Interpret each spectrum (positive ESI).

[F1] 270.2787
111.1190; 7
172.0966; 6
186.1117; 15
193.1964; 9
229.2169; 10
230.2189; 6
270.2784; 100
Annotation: Best ion formula, uncertain: C17H36NO+. It comes off at 524 s.

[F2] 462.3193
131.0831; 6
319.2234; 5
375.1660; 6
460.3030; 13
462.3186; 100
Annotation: Best ion formula, uncertain: C25H45NNaO5+. It comes off at 531 s.

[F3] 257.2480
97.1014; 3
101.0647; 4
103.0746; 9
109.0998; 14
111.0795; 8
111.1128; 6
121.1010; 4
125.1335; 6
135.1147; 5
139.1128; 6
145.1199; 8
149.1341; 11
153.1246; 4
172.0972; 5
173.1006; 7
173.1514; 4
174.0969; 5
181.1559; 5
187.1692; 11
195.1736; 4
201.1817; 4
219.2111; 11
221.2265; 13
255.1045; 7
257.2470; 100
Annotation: Ion C16H33O2+, likely [M+H]+ of C16H32O2; structure open. It comes off at 532 s.

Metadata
Organism or sample type: Cyanobacteria
MS platform: maXis
Data set: Cyanobacteria Plate 32 33 34
Keywords: cyanobacterial extracts
Repository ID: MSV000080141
